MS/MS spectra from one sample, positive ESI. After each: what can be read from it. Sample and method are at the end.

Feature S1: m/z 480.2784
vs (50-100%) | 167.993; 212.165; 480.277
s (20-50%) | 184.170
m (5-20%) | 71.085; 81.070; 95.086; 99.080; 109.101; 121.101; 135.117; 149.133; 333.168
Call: Fragments with one fitting formula: 149.133 C11H17+, 135.117 C10H15+, 121.101 C9H13+, 109.101 C8H13+, 95.086 C7H11+, 81.070 C6H9+, 71.085 C5H11+. Tentative formulas, best first: C26H42NO5S+, score 0.11. RT 1096 s.

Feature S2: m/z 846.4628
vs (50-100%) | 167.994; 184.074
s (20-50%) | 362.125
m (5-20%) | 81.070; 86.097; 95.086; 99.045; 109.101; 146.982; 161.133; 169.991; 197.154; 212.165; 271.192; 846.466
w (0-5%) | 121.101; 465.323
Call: Fragments with one fitting formula: 161.133 C12H17+, 109.101 C8H13+, 99.045 C5H7O2+, 95.086 C7H11+, 86.097 C5H12N+, 81.070 C6H9+. RT 1108 s.

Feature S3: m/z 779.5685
vs (50-100%) | 184.073 [C5H15NO4P+]
m (5-20%) | 409.295; 779.565 [C44H80N2O7P+ (precursor)]
w (0-5%) | 86.097; 146.984
Call: Probably SM 39:6;O3, C44H79N2O7P, as [M+H]+. Confidence 0.81. RT 1116 s.

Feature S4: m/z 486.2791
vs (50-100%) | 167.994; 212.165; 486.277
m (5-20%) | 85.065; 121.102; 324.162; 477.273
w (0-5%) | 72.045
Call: Fragments with one fitting formula: 121.102 C9H13+, 85.065 C5H9O+. RT 1120 s.

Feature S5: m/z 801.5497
vs (50-100%) | 219.175 [C15H23O+]
s (20-50%) | 220.178
m (5-20%) | 184.074
Call: Tentatively Irganox 3114, CC(C)(C)c1cc(Cn2c(=O)n(Cc3cc(C(C)(C)C)c(O)c(C(C)(C)C)c3)c(=O)n(Cc3cc(C(C)(C)C)c(O)c(C(C)(C)C)c3)c2=O)cc(C(C)(C)C)c1O (C48H69N3O6, [M+NH4]+). Confidence 0.52. RT 1129 s.
Structure candidates for C48H69N3O6 [M+NH4]+, most likely first: Irganox 3114, CC(C)(C)c1cc(Cn2c(=O)n(Cc3cc(C(C)(C)C)c(O)c(C(C)(C)C)c3)c(=O)n(Cc3cc(C(C)(C)C)c(O)c(C(C)(C)C)c3)c2=O)cc(C(C)(C)C)c1O, p=52%; CC(C)(C)c1cc(Cn2c(=O)n(Cc3cc(C(C)(C)C)c(O)c(C(C)(C)C)c3)c(=O)n(Cc3ccc(C(C)(C)C)c(O)c3C(C)(C)C)c2=O)cc(C(C)(C)C)c1O, p=6%; other, p=42%

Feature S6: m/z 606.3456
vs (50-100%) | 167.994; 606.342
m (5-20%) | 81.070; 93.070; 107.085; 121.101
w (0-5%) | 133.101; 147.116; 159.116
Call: Fragments with one fitting formula: 121.101 C9H13+, 107.085 C8H11+, 93.070 C7H9+, 81.070 C6H9+. RT 1152 s.

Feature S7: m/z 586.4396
vs (50-100%) | 418.251 [C24H37NO3P+]; 474.314 [C28H45NO3P+]; 586.437 [C36H61NO3P+ (precursor)]
s (20-50%) | 362.189 [C20H29NO3P+]
m (5-20%) | 282.162; 306.127; 324.210; 530.375 [C32H53NO3P+]
w (0-5%) | 226.099
Call: C36H61NO3P+; most likely C36H60NO3P as [M+H]+. No structure assigned. Likely class: Benzene and substituted derivatives. Confidence 0.82. RT 1238 s.
Structure candidates for C36H60NO3P [M+H]+, most likely first: CCCCN(CCCC)P(=O)(Oc1ccc(C(C)(C)C)cc1C(C)(C)C)Oc1ccc(C(C)(C)C)cc1C(C)(C)C (in silico), p=11%; CC(C)(C)c1cc(C(C)(C)C)c(OP(N)(=O)Oc2c(C(C)(C)C)cc(C(C)(C)C)cc2C(C)(C)C)c(C(C)(C)C)c1 (in silico), p=3%; other, p=86%

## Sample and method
Species: Mus musculus
Acquired on: impact II
Preparation in this study: Extracts of adherent cells and conditioned media analysed by LC-MS/MS on a Bruker impact II qTOF.
Sample: treatment: unexposed control; time: 24 h post exposure; strain: RAW264.7; material: conditioned medium
Project: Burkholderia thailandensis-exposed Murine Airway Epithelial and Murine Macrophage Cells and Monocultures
